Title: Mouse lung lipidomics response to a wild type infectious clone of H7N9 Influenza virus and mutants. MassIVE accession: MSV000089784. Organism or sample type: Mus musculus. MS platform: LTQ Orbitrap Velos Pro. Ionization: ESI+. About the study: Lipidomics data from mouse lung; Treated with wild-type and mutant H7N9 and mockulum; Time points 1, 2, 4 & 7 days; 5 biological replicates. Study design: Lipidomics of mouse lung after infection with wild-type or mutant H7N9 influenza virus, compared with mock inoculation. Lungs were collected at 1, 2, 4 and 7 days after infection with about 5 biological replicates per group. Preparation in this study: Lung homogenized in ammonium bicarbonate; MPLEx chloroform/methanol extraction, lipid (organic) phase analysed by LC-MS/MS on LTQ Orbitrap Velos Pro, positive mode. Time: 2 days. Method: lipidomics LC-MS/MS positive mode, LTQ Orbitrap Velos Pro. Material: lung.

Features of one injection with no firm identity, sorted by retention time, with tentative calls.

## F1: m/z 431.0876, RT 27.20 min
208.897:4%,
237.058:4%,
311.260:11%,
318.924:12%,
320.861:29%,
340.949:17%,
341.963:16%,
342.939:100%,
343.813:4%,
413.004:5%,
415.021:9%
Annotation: Likely inorganic or metal-containing ion. Estimated probability 0.65.

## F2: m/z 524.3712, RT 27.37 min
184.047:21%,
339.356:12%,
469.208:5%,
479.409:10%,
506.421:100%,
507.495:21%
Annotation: Best ion formula, uncertain: C26H55NO7P+. Some main peaks are unassigned, so the spectrum may be mixed.

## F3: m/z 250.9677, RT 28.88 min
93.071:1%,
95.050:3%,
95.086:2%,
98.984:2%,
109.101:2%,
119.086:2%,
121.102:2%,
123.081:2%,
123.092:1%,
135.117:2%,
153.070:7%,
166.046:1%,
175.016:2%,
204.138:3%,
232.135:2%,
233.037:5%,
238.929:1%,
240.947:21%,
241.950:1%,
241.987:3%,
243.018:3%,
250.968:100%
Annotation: Formula: undetermined. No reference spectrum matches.

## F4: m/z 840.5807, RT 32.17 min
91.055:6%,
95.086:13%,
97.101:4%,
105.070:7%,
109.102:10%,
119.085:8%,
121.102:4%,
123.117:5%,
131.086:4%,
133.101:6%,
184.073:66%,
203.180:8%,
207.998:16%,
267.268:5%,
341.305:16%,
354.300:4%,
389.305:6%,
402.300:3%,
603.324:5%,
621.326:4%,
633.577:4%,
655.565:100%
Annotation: Fragments with one fitting formula: 133.101 C10H13+, 123.117 C9H15+, 119.085 C9H11+, 109.102 C8H13+, 105.070 C8H9+, 95.086 C7H11+, 91.055 C7H7+. Formula: undetermined. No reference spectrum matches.

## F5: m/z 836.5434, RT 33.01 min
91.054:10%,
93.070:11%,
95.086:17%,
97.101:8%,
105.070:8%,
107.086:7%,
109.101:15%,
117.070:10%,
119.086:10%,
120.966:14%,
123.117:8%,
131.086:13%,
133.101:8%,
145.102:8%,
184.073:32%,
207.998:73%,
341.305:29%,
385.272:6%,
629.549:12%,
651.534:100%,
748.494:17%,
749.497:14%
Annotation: The ion is C46H79NO10P+. Class: Glycerophospholipids. Estimated probability 1.00.
Fragment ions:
91.054 C7H7+
93.070 C7H9+
95.086 C7H11+
97.101 C7H13+
105.070 C8H9+
107.086 C8H11+
109.101 C8H13+
117.070 C9H9+
119.086 C9H11+
123.117 C9H15+
131.086 C10H11+
133.101 C10H13+
145.102 C11H13+
184.073 C5H15NO4P+
341.305 C21H41O3+
385.272 C18H42O6P+
629.549 C41H73O4+
748.494 C42H71NO8P+ (loss of C4H8O2)

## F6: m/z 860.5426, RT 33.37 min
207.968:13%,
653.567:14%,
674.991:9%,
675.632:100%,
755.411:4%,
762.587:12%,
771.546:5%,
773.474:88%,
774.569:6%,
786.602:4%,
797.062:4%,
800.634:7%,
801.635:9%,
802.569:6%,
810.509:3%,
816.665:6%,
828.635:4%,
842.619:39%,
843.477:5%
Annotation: Best ion formula, uncertain: C46H80NNaO10P+. Another ion of the same compound would help confirm this.

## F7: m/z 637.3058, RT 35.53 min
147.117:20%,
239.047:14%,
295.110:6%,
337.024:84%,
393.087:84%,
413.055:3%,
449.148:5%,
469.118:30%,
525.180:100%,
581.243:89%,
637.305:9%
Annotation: Best ion formula, uncertain: C33H51O8P2+. Estimated probability 0.58.
Chance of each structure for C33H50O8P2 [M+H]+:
CC(C)(C)c1ccc(OP2(=O)OCC3(CO2)COP(=O)(Oc2ccc(C(C)(C)C)cc2C(C)(C)C)OC3)c(C(C)(C)C)c1 0.28
none of these 0.72
Fragment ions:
147.117 C11H15+
239.047 C11H12O4P+
295.110 C15H20O4P+
337.024 C11H15O8P2+
393.087 C15H23O8P2+
449.148 C19H31O8P2+
469.118 C21H27O8P2+
525.180 C25H35O8P2+
581.243 C29H43O8P2+ (loss of C4H8)
637.305 precursor

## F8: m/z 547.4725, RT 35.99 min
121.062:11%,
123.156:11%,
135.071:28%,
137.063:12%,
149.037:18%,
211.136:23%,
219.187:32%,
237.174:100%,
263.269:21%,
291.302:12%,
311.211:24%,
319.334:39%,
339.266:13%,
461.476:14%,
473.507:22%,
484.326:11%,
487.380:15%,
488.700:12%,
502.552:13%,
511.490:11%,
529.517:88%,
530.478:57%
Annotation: The ion is C35H63O4+. This scan alone may not settle the call. Some main peaks are unassigned, so the spectrum may be mixed.

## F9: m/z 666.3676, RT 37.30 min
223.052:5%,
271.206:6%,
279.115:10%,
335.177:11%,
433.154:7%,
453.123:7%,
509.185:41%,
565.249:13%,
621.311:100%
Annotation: Precursor loses C2H7N to 621.311. Formula candidates: C29H57NNaO14+ 0.18. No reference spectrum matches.

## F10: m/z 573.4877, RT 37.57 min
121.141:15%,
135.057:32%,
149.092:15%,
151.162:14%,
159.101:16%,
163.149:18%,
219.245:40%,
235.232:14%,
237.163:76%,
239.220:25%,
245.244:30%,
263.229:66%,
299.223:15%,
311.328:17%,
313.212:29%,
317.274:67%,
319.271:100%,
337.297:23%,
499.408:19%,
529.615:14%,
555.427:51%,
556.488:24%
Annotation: Best ion formula, uncertain: C37H65O4+.

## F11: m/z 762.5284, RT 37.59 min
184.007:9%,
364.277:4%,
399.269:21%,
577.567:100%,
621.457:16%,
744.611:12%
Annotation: Best ion formula, uncertain: C40H77NO10P+. Another ion of the same compound would help confirm this.

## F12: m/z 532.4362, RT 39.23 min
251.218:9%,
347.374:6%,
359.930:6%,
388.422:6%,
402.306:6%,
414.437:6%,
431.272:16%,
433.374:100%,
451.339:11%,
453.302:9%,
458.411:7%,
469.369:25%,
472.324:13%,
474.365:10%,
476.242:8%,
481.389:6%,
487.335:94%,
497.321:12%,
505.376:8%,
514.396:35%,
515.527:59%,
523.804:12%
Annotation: Best ion formula, uncertain: C33H58NO4+. Some main peaks are unassigned, so the spectrum may be mixed.

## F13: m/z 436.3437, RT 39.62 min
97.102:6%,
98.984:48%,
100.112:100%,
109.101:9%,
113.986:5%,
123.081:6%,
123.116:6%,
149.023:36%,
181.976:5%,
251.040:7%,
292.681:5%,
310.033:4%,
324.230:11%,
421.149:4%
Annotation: Fragments with one fitting formula: 123.081 C8H11O+, 109.101 C8H13+, 100.112 C6H14N+, 97.102 C7H13+. Formula: undetermined. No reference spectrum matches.

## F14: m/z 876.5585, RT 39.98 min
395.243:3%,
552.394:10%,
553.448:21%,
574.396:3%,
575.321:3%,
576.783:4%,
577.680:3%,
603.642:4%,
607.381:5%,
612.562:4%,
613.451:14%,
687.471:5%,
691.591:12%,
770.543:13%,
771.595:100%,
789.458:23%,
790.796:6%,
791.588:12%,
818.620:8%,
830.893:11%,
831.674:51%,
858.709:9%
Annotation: Best ion formula, uncertain: C45H83NO13P+. Another ion of the same compound would help confirm this.

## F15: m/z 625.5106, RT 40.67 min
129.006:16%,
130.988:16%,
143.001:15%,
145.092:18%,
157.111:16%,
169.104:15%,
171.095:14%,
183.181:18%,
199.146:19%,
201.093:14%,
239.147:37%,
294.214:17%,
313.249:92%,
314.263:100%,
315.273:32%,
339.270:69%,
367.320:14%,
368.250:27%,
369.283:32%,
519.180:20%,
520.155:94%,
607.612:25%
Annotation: Best ion formula, uncertain: C41H67O4+. What was isolated is the M+2 isotope of that ion.

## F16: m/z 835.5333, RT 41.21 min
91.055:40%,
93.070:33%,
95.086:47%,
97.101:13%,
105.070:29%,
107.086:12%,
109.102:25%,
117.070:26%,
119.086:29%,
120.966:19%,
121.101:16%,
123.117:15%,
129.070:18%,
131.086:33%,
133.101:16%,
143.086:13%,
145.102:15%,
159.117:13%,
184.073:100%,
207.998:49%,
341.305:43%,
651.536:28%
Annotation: Fragments with one fitting formula: 159.117 C12H15+, 145.102 C11H13+, 143.086 C11H11+, 133.101 C10H13+, 131.086 C10H11+, 129.070 C10H9+, 123.117 C9H15+, 121.101 C9H13+, 119.086 C9H11+, 117.070 C9H9+, 109.102 C8H13+, 107.086 C8H11+, 105.070 C8H9+, 97.101 C7H13+, 95.086 C7H11+, 93.070 C7H9+, 91.055 C7H7+. Commonly read as 91.055 (benzyl or tropylium), though other structures fit. Formula: undetermined. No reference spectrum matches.

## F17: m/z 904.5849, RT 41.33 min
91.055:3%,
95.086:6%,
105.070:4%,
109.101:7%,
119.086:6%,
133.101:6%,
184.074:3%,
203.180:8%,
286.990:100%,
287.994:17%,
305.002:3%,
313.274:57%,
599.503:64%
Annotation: Fragments with one fitting formula: 133.101 C10H13+, 119.086 C9H11+, 109.101 C8H13+, 95.086 C7H11+. Formula: undetermined. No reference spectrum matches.

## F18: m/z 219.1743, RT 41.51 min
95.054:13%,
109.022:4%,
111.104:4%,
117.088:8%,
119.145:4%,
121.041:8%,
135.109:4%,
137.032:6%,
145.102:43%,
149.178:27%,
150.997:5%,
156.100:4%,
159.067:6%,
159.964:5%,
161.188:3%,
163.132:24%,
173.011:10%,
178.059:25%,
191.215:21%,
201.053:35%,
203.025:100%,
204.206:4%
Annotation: Best ion formula, uncertain: C15H23O+. Some main peaks are unassigned, so the spectrum may be mixed.

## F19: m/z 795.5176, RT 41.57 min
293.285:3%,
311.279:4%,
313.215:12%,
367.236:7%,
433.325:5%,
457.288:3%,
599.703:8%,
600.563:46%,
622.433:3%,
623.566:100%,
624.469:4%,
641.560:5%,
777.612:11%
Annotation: Ion C44H76O10P+, likely [M+H-H2O]+ of C44H77O11P; structure open. Class: Glycerophospholipids. This scan alone may not settle the call. Estimated probability 0.90.
Fragment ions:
313.215 C14H34O5P+

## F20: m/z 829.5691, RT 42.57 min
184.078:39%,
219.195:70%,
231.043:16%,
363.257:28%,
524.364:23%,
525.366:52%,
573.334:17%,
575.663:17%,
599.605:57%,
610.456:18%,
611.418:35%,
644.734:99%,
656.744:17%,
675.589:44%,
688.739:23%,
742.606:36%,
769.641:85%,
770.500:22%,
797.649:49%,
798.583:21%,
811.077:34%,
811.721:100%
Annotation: Best ion formula, uncertain: C44H82N2O10P+. Some main peaks are unassigned, so the spectrum may be mixed.

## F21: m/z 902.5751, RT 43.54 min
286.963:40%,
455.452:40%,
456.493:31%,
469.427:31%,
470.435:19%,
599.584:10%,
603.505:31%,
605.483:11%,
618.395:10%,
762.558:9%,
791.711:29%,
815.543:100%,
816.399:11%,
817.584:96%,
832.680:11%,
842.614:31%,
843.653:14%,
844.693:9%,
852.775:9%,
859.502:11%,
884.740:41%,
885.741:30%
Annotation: Best ion formula, uncertain: C47H85NO13P+. Estimated probability 0.52.
Fragment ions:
469.427 C29H57O4+
470.435 C32H56NO+
815.543 C44H80O11P+ (loss of C3H5NO2)
817.584 C44H84NO10P+•

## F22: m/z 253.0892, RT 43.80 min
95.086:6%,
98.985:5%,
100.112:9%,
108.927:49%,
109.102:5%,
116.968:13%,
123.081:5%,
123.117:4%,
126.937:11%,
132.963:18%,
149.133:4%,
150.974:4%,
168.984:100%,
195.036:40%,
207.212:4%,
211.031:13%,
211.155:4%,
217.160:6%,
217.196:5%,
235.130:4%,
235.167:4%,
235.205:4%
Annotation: Fragments with one fitting formula: 109.102 C8H13+, 95.086 C7H11+. Formula: undetermined. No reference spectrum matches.
